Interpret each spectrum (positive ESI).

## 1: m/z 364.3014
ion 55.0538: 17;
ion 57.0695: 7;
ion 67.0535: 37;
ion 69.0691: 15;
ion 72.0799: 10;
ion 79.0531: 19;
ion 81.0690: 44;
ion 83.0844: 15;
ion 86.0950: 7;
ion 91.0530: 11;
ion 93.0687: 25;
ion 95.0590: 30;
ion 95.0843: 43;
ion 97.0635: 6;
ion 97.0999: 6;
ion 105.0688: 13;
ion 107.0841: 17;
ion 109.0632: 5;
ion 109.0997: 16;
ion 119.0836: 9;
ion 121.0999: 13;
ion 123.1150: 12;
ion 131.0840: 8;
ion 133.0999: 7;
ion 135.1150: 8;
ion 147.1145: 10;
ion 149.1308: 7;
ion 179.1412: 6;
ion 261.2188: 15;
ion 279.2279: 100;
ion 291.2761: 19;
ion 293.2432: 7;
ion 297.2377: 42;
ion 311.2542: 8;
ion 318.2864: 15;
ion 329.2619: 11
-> By mass alone: 57.0695 C4H9+, 55.0538 C4H7+. No formula scored well. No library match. tR 6.1 min.

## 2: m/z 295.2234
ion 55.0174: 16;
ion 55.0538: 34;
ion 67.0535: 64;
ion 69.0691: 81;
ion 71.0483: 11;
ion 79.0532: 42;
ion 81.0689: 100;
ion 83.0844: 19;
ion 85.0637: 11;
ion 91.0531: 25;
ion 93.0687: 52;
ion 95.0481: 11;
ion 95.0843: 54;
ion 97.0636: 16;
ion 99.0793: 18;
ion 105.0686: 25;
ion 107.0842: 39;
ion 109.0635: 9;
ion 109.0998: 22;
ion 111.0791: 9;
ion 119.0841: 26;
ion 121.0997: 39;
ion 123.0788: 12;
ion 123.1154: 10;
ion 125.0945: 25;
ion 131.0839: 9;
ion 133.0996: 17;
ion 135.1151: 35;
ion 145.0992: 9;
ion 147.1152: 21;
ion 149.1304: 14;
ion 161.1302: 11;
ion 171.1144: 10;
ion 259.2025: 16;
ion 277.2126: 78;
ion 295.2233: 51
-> Precursor loses H2O to 277.2126, 2 H2O to 259.2025. By mass alone: 55.0538 C4H7+, 55.0174 C3H3O+. No formula scored well. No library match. tR 6.1 min.

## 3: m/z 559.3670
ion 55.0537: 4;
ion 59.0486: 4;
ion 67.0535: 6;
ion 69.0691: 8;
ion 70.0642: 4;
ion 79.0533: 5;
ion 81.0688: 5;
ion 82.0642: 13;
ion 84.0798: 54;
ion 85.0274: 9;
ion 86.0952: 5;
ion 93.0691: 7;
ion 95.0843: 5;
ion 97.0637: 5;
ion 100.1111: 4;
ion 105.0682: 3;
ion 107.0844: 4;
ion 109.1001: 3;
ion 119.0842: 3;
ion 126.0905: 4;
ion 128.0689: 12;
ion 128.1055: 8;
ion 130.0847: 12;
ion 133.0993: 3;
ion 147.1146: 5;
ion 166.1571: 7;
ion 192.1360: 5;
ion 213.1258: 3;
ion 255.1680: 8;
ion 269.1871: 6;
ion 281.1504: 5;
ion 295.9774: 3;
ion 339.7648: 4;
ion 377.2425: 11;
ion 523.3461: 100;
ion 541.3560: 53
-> Precursor loses H2O to 541.3560, 2 H2O to 523.3461. By mass alone: 67.0535 C5H7+. No formula scored well. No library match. tR 6.0 min.

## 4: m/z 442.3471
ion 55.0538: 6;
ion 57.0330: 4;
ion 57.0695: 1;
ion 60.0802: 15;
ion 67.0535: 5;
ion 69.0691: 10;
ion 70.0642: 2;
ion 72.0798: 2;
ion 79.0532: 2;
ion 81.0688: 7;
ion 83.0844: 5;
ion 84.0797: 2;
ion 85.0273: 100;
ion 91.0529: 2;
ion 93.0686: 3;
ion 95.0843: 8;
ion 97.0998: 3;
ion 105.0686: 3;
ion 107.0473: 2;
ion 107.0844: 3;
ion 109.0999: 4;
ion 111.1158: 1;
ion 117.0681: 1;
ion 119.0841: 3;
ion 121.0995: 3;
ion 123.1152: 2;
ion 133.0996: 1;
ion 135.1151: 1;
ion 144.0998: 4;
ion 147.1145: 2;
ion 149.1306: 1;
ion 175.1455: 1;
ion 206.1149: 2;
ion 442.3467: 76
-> By mass alone: 60.0802 C3H10N+, 55.0538 C4H7+. No formula scored well. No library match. tR 6.1 min.

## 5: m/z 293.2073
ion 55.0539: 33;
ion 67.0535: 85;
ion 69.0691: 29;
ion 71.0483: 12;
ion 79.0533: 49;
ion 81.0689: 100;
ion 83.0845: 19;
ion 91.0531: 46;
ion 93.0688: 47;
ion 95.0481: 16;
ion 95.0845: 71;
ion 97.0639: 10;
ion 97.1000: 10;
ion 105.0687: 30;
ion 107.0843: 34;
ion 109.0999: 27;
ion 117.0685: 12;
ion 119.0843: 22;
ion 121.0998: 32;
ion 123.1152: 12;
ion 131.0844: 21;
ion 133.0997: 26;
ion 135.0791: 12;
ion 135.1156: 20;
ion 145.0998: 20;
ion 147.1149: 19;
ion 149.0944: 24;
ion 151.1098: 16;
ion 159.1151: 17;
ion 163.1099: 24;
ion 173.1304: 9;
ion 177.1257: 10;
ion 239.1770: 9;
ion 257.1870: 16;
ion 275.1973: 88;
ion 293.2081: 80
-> Precursor loses H2O to 275.1973. By mass alone: 67.0535 C5H7+, 55.0539 C4H7+. No formula scored well. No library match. tR 6.1 min.

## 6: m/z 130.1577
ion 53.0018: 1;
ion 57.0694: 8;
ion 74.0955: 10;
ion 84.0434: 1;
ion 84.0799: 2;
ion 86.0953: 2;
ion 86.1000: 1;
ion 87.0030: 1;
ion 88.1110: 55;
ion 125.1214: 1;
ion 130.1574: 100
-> Precursor loses C3H6 to 88.1110, C4H8 to 74.0955. By mass alone: 57.0694 C4H9+. No formula scored well. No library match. tR 6.2 min.

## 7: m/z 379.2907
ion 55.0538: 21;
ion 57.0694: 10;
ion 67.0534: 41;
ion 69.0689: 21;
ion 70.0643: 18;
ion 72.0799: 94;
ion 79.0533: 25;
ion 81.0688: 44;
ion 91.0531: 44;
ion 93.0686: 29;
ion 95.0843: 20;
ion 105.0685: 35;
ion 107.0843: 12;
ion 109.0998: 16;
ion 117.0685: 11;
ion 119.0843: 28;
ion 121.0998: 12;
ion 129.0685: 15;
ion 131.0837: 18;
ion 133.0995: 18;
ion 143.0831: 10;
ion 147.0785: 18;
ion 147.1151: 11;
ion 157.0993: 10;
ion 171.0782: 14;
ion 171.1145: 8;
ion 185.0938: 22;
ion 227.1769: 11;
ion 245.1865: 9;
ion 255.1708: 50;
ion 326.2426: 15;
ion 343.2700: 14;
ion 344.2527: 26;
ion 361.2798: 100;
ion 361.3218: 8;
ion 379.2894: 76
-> Precursor loses H2O to 361.2798, H2O + NH3 to 344.2527, 2 H2O to 343.2700. By mass alone: 57.0694 C4H9+, 55.0538 C4H7+. No formula scored well. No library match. tR 6.0 min.

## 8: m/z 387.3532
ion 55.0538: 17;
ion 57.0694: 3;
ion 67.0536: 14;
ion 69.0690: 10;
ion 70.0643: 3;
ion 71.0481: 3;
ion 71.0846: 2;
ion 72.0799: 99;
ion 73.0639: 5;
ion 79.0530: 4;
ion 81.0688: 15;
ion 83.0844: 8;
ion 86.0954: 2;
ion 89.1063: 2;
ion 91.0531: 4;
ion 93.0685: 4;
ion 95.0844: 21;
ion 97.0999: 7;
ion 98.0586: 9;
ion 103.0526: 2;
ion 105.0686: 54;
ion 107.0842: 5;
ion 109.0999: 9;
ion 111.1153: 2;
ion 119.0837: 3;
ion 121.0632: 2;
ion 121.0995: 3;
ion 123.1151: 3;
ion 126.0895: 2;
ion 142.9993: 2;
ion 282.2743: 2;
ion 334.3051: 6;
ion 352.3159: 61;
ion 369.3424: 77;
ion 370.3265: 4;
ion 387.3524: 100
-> Precursor loses H2O to 369.3424, H2O + NH3 to 352.3159. By mass alone: 67.0536 C5H7+, 55.0538 C4H7+. No formula scored well. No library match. tR 6.1 min.

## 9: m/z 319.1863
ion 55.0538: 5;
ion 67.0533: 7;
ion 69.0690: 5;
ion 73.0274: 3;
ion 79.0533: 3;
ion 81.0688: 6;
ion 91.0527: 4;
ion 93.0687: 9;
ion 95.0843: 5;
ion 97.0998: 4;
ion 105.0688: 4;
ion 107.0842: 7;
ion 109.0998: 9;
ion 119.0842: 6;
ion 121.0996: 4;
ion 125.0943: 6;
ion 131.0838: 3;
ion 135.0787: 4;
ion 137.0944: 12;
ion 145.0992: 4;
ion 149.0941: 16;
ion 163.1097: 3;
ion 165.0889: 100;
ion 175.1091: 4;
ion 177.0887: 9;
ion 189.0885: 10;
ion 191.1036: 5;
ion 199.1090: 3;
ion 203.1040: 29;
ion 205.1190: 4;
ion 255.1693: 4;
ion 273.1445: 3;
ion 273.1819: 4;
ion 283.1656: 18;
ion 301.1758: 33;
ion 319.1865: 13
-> Precursor loses H2O to 301.1758, 2 H2O to 283.1656. By mass alone: 55.0538 C4H7+. No formula scored well. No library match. tR 6.0 min.

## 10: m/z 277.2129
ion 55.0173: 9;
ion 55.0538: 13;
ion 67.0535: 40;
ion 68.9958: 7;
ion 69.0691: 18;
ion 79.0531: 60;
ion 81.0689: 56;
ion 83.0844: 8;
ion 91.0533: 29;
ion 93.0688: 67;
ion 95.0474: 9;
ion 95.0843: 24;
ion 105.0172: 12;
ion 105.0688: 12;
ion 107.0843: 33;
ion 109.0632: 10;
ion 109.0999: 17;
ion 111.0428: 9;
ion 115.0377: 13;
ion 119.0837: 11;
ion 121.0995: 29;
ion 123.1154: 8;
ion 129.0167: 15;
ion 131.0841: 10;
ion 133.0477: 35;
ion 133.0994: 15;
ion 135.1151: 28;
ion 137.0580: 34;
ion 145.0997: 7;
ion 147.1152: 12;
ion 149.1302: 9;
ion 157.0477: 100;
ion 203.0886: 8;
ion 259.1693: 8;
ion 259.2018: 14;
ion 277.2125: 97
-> Precursor loses H2O to 259.2018. By mass alone: 67.0535 C5H7+, 55.0538 C4H7+, 55.0173 C3H3O+. No formula scored well. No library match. tR 6.0 min.

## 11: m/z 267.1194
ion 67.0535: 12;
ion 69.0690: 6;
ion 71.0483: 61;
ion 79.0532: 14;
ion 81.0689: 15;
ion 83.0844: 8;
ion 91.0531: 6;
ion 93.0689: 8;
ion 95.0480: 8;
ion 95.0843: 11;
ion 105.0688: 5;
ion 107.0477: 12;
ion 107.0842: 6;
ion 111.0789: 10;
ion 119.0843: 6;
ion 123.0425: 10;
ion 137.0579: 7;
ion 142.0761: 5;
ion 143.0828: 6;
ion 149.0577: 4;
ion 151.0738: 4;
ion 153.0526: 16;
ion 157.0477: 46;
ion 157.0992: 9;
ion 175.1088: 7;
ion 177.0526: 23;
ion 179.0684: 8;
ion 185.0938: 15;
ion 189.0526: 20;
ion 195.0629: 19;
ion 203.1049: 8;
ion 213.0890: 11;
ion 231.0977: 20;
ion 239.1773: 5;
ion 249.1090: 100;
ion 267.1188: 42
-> Tentative composition C12H20NaO5+. This spectrum alone may not be enough to confirm it. Estimated probability 0.51. tR 6.0 min.
Fragment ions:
  67.0535 C5H7+
  69.0690 C5H9+ loss of C7H11NaO5
  71.0483 C4H7O+ loss of C8H13NaO4
  107.0477 C5H8NaO+ loss of C7H12O4
  111.0789 C5H12NaO+ loss of C7H8O4
  123.0425 C5H8NaO2+ loss of C7H12O3
  137.0579 C6H10NaO2+ loss of C6H10O3
  149.0577 C7H10NaO2+ loss of C5H10O3
  151.0738 C7H12NaO2+ loss of C5H8O3
  153.0526 C6H10NaO3+ loss of C6H10O2
  157.0477 C5H10NaO4+ loss of C7H10O
  175.1088 C10H16NaO+ loss of C2H4O4
  177.0526 C8H10NaO3+ loss of C4H10O2
  179.0684 C8H12NaO3+ loss of C4H8O2
  195.0629 C8H12NaO4+ loss of C4H8O
  203.1049 C11H16NaO2+ loss of CH2O2 + H2O
  249.1090 C12H18NaO4+ loss of H2O
  267.1188 precursor

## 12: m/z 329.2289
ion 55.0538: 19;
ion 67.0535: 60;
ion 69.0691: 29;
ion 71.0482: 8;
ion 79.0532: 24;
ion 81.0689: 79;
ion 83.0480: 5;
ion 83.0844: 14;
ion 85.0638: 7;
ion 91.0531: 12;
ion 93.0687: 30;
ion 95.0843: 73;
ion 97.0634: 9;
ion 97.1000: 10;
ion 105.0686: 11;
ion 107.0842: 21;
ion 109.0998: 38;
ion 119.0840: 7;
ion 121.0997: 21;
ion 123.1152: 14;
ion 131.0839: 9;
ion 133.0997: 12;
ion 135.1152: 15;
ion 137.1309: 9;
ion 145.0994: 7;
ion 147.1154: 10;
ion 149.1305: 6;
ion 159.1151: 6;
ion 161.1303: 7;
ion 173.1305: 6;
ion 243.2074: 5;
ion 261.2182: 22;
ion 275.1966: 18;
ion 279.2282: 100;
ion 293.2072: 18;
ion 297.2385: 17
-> Precursor loses 2 H2O to 293.2072, 3 H2O to 275.1966. By mass alone: 55.0538 C4H7+. No formula scored well. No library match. tR 6.1 min.

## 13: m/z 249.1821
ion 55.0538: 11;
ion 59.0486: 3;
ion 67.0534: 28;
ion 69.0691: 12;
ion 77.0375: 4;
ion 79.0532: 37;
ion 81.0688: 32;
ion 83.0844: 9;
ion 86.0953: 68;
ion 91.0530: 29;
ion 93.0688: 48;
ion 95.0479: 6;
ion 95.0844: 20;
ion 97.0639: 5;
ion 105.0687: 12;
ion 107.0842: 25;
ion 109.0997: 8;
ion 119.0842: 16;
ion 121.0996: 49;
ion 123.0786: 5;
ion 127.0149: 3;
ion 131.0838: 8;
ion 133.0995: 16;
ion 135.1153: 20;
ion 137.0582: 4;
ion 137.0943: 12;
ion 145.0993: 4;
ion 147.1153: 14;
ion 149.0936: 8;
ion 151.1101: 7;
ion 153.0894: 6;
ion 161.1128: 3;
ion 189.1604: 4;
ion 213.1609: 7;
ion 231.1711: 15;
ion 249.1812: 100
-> Tentative composition C11H25N2O4+. This spectrum alone may not be enough to confirm it. tR 6.2 min.

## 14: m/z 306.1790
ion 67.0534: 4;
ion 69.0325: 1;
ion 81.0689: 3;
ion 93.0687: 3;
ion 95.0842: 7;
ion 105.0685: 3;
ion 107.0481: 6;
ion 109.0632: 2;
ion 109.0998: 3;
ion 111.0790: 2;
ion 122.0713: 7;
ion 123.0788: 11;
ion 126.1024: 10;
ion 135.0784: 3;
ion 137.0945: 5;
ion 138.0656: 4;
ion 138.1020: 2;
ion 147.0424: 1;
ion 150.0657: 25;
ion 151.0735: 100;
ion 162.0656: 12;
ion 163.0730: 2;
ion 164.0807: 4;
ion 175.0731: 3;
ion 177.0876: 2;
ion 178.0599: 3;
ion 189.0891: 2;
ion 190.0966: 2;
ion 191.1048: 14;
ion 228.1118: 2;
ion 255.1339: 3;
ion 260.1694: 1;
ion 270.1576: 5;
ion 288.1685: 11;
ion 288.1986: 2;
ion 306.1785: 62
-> Precursor loses H2O to 288.1685. By mass alone: 162.0656 C8H8N3O+, 126.1024 C6H12N3+, 122.0713 C6H8N3+. No formula scored well. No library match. tR 6.2 min.

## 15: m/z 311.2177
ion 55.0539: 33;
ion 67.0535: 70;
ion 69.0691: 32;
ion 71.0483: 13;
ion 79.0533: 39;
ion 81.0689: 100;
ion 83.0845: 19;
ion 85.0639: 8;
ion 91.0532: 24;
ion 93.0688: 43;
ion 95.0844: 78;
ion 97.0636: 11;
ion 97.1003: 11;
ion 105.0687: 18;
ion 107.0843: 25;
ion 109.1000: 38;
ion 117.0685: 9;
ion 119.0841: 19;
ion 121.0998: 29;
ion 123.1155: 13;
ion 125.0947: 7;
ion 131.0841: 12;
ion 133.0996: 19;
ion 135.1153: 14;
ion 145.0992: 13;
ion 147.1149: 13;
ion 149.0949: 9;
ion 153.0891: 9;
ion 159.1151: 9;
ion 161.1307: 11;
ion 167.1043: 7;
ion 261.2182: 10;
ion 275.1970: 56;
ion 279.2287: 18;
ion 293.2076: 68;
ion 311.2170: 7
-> Precursor loses H2O to 293.2076, 2 H2O to 275.1970. By mass alone: 67.0535 C5H7+, 55.0539 C4H7+. No formula scored well. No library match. tR 6.1 min.

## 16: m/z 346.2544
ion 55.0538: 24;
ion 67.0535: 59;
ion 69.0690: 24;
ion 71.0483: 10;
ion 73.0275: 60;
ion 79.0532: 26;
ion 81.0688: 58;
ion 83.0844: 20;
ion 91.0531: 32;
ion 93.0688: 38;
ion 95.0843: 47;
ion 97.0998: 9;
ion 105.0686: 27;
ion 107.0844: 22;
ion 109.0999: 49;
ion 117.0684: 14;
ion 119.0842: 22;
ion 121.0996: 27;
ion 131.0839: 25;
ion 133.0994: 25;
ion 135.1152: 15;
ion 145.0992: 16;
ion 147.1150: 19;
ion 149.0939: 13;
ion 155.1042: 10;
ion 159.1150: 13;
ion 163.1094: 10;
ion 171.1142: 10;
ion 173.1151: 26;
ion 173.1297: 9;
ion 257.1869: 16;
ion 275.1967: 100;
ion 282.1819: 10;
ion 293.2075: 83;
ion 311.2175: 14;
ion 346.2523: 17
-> Precursor loses H2O + NH3 to 311.2175. By mass alone: 55.0538 C4H7+. No formula scored well. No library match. tR 6.1 min.

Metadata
Organism: Mus musculus
MS platform: Q Exactive
Study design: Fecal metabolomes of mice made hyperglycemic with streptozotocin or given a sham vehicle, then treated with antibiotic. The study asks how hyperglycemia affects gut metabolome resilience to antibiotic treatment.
Material: feces
Strain: C57BL/6J
Method: Q Exactive
Project: Hyperglycemic Gut Antibiotic Resilience
